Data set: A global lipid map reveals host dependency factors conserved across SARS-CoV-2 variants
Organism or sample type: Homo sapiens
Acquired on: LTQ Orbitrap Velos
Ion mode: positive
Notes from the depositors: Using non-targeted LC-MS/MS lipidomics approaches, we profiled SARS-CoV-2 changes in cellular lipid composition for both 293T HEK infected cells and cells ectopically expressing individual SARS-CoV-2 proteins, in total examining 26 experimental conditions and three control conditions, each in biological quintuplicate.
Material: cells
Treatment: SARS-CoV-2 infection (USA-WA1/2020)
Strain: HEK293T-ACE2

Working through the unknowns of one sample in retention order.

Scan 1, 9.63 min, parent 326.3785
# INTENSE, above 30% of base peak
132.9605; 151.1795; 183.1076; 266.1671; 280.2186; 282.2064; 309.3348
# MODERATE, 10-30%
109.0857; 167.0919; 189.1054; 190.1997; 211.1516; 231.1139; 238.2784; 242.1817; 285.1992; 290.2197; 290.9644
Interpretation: Tentative composition C22H48N+.

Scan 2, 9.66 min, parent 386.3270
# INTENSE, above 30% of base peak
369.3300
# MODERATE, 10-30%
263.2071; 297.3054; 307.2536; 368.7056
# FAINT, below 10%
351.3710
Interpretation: Tentative composition C22H44NO4+. Much of the strong signal is not assigned to this ion.

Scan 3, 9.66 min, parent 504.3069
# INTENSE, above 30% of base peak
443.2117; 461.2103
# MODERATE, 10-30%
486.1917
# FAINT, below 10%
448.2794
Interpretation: The ion is C23H48NNaO7P+. This scan alone may not settle the call. Much of the strong signal is not assigned to this ion.

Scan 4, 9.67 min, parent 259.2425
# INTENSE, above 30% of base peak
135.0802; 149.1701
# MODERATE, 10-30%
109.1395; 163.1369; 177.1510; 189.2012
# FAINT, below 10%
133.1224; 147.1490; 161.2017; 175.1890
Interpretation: The ion is C19H31+. This scan alone may not settle the call. Much of the strong signal is not assigned to this ion.

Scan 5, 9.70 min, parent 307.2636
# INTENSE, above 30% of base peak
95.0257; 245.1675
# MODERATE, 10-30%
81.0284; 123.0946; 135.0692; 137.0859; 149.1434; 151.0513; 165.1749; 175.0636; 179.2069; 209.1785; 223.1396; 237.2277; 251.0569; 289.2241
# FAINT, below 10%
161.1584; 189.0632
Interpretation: The ion is C20H35O2+. This scan alone may not settle the call. Much of the strong signal is not assigned to this ion.

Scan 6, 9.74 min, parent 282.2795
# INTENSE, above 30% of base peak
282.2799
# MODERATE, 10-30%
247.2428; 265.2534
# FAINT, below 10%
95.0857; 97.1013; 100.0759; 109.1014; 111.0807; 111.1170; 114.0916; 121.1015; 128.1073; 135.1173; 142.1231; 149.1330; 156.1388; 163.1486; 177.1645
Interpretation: Tentatively the lipid FA 18:1 amide (C18H35NO, [M+H]+).
Assigned peaks: 95.0857 C7H11+ (C11H25NO lost); 97.1013 C7H13+ (C11H23NO lost); 100.0759 C5H10NO+ (C13H26 lost); 109.1014 C8H13+ (C10H23NO lost); 111.0807 C7H11O+ (C11H25N lost); 111.1170 C8H15+ (C10H21NO lost); 114.0916 C6H12NO+ (C12H24 lost); 121.1015 C9H13+ (C9H23NO lost); 128.1073 C7H14NO+ (C11H22 lost); 135.1173 C10H15+ (C8H21NO lost); 142.1231 C8H16NO+ (C10H20 lost); 149.1330 C11H17+ (C7H19NO lost); 156.1388 C9H18NO+ (C9H18 lost); 247.2428 C18H31+ (H2O + NH3 lost); 265.2534 C18H33O+ (NH3 lost); 282.2799 C18H36NO+ (precursor)

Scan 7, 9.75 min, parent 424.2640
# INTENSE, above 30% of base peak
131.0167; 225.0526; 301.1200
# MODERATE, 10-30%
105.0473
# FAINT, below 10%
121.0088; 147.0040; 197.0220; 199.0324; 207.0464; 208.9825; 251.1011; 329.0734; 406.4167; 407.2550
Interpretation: The ion is C30H34NO+. This scan alone may not settle the call. Much of the strong signal is not assigned to this ion.

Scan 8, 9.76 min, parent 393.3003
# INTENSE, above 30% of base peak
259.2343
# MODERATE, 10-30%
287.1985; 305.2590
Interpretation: Tentative composition C24H41O4+. Much of the strong signal is not assigned to this ion.

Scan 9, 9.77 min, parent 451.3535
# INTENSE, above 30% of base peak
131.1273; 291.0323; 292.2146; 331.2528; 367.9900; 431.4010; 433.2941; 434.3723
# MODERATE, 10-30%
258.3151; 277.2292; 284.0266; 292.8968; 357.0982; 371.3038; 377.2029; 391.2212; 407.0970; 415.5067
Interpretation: Tentative composition C26H47N2O4+. This scan alone may not settle the call. Much of the strong signal is not assigned to this ion.

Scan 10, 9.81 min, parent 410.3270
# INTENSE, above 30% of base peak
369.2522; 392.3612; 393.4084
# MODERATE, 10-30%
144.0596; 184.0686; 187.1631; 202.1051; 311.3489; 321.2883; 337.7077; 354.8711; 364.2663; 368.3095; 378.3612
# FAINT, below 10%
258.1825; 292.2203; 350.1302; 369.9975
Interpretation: Tentative composition C24H44NO4+. This scan alone may not settle the call. Much of the strong signal is not assigned to this ion.

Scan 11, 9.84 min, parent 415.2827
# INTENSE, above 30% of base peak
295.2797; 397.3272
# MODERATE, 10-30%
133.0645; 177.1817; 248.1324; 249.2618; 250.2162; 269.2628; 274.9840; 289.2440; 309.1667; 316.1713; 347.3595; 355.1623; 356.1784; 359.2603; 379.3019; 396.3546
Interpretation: Tentative composition C24H40NaO4+. Much of the strong signal is not assigned to this ion.

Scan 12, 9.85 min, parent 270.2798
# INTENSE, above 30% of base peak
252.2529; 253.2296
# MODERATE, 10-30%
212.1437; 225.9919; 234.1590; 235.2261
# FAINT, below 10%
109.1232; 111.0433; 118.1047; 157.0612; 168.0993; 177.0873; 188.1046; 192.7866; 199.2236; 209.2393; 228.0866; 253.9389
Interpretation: Tentative composition C17H36NO+. This scan alone may not settle the call. Much of the strong signal is not assigned to this ion.

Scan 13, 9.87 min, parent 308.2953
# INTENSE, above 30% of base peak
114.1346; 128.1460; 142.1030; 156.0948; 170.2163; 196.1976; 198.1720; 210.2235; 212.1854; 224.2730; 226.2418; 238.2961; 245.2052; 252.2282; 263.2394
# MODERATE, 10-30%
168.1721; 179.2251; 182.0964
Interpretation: Tentative composition C20H38NO+. This scan alone may not settle the call. Much of the strong signal is not assigned to this ion.

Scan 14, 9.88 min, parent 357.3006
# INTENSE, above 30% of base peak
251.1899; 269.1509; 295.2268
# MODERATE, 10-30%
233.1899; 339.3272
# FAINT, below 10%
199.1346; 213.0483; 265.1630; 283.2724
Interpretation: Tentative composition C21H41O4+. Much of the strong signal is not assigned to this ion.

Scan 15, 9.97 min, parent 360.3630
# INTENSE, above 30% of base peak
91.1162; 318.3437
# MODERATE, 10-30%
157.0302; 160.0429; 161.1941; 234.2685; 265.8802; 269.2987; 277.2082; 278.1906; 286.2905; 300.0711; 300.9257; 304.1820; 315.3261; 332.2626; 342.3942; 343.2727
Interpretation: The ion is C25H46N+. This scan alone may not settle the call.

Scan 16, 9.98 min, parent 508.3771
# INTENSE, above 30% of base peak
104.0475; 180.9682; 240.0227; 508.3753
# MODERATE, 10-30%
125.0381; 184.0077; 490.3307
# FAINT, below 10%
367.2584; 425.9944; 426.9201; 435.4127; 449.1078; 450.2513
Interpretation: Tentative composition C26H55NO6P+.

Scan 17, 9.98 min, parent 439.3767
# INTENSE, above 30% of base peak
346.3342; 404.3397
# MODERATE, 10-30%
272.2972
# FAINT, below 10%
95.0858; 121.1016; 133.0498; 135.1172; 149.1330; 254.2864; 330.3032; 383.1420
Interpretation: Losses from the precursor: H2O + NH3 to 404.3397. Low-mass fragments fit 135.1172 C10H15+, 133.0498 C5H9O4+, 121.1016 C9H13+.

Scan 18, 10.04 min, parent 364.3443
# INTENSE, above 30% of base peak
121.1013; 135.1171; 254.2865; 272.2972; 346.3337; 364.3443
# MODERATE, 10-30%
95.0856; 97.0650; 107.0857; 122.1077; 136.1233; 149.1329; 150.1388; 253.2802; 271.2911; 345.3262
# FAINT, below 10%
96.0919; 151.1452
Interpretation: Losses from the precursor: H2O to 346.3337. Low-mass fragments fit 149.1329 C11H17+, 135.1171 C10H15+, 121.1013 C9H13+, 107.0857 C8H11+, 97.0650 C6H9O+, 95.0856 C7H11+.

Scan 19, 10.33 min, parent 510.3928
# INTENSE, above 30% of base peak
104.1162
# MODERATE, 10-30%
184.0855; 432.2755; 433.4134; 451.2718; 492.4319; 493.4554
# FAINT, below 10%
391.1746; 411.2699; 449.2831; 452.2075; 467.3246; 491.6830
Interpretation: Tentative composition C26H57NO6P+. Much of the strong signal is not assigned to this ion.

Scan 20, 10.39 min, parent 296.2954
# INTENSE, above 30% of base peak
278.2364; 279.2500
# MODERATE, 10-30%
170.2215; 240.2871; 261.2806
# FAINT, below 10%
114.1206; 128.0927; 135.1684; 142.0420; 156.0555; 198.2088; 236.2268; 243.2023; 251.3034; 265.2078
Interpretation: Tentative composition C19H38NO+. This scan alone may not settle the call. Much of the strong signal is not assigned to this ion.

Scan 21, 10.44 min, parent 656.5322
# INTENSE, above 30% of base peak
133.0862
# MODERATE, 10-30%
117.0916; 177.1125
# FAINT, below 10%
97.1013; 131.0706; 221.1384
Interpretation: Tentatively CCCCCCCCCCCCCCCCOCCOCCOCCOCCOCCOCCOCCOCCOCCO or a related isomer (C34H70O10, [M+NH4]+). Likely class: Organooxygen compounds.
Assigned peaks: 97.1013 C7H13+; 117.0916 C6H13O2+; 131.0706 C6H11O3+
Chance of each structure for C34H70O10 [M+NH4]+: 0.61 CCCCCCCCCCCCCCCCOCCOCCOCCOCCOCCOCCOCCOCCOCCO; 0.39 not listed

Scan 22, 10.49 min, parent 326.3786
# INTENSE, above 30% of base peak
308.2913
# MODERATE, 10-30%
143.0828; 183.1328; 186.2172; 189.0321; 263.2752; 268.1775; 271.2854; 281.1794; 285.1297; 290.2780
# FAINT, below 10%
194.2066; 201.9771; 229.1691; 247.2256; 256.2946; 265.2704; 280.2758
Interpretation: Tentative composition C22H48N+. Much of the strong signal is not assigned to this ion.

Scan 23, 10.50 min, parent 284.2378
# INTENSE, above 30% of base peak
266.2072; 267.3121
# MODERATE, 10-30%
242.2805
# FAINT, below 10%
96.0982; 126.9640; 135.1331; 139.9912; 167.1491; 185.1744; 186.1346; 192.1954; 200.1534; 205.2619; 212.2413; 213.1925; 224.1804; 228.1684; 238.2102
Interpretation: Tentative composition C20H30N+. This scan alone may not settle the call. Much of the strong signal is not assigned to this ion.

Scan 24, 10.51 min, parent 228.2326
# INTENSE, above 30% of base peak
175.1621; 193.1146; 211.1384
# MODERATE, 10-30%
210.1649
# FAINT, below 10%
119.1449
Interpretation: Tentative composition C14H30NO+. This scan alone may not settle the call. Much of the strong signal is not assigned to this ion.

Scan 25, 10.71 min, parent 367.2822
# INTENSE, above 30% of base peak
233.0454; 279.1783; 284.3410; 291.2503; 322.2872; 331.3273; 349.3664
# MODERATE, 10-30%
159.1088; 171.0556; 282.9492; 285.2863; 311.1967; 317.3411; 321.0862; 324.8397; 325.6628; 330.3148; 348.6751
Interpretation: Tentative composition C20H40NaO4+. This ion alone may not settle the call. Much of the strong signal is not assigned to this ion.
